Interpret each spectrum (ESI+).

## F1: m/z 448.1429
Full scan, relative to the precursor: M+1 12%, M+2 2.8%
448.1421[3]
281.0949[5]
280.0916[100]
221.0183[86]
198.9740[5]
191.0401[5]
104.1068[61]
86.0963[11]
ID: Small ions: 104.1068 C5H14NO+, 86.0963 C5H12N+. Possible markers: 104.1068 (choline). RT 11.8 min. Energy setting: 35.

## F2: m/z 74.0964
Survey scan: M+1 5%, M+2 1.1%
74.0962[100] precursor
72.5125[1]
50.7251[3]
50.6487[1]
47.3043[1]
46.0650[19] C2H8N+ loss of C2H4
42.0337[1]
41.1764[1]
ID: Ion formula C4H12N+; adduct and structure open. Possibly formed in the source. RT 11.8 min. Energy setting: 35.

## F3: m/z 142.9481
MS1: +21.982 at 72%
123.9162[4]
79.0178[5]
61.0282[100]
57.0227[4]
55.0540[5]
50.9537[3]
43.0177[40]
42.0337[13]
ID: Not annotated. RT 11.8 min. Energy setting: 35.

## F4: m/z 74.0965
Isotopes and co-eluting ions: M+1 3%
74.0962[100] precursor
70.5825[1]
67.7542[1]
61.0895[1]
58.1033[1]
56.0493[3]
55.2755[1]
53.0134[1]
47.1193[1]
46.0650[18] C2H8N+ loss of C2H4
44.5311[1]
44.4341[1]
44.0754[1]
ID: Ion formula C4H12N+; adduct and structure open. Likely class: Organonitrogen compounds. Possibly formed in the source. RT 11.7 min. Energy setting: 35.

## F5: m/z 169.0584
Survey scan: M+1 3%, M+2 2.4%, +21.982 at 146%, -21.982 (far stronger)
152.0315[42] C5H7NNaO3+ loss of NH3
151.0475[100] C5H8N2NaO2+ loss of H2O
124.0367[15] C4H7NNaO2+ loss of CH3NO
123.9319[12]
123.0802[16]
109.0645[19]
81.0697[24]
57.9826[11]
43.0178[28] C2H3O+
ID: Likely Glutamine, NC(=O)CCC(N)C(=O)O (C5H10N2O3, [M+Na]+). RT 11.8 min. Energy setting: 35.
Ranked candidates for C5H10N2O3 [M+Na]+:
  Glutamine, NC(=O)CCC(N)C(=O)O (0.87)
  none of these (0.13)

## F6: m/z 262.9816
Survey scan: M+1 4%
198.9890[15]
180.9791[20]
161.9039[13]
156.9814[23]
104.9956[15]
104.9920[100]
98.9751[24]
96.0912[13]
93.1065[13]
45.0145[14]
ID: Reads as inorganic or metal-containing ion. This scan alone may not settle the call. RT 11.7 min. Energy setting: 35.

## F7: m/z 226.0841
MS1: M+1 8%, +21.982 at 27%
226.0838[23] precursor
199.1477[5]
184.0733[10] C5H15NO4P+ loss of C2H2O
167.0104[13] C4H8O5P+ loss of C3H9N
138.9891[6]
136.0459[6]
124.9996[34] C2H6O4P+
122.0922[5]
120.9785[15]
104.1067[14] C5H14NO+
102.9680[41]
98.9840[6] H4O4P+
97.0838[15]
96.0806[19] C6H10N+
91.0541[12] C7H7+
86.0962[100] C5H12N+
71.0727[11]
70.0649[9] C4H8N+
60.0807[7] C3H10N+
45.0110[6]
43.0178[7] C2H3O+
ID: Best ion formula, uncertain: C7H17NO5P+. RT 11.8 min. Energy setting: 35.
Ranked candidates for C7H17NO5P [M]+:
  2-[acetyloxy(hydroxy)phosphoryl]oxyethyl-trimethylazanium, CC(=O)OP(=O)(O)OCC[N+](C)(C)C (0.11)
  2-[hydroxy(2-oxoethoxy)phosphoryl]oxyethyl-trimethylazanium, C[N+](C)(C)CCOP(=O)(O)OCC=O (0.08)
  none of these (0.81)

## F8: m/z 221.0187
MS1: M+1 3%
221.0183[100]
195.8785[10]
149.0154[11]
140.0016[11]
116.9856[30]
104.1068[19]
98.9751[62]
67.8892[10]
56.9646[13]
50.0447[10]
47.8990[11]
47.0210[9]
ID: Ion formula C5H11NaO6P+; adduct and structure open. Possibly formed in the source. Much of the strong signal is not assigned to this ion. RT 11.8 min. Energy setting: 35.

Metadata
Sample origin: Homo sapiens
Mass spectrometer: Thermo Orbitrap Fusion Lumos Tribrid
Material: CAR-T cells
Treatment: rapamycin (mTOR inhibitor)
Health: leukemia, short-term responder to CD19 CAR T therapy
Method: HILIC positive mode
Sample metadata: outcome: Short term responders
Project: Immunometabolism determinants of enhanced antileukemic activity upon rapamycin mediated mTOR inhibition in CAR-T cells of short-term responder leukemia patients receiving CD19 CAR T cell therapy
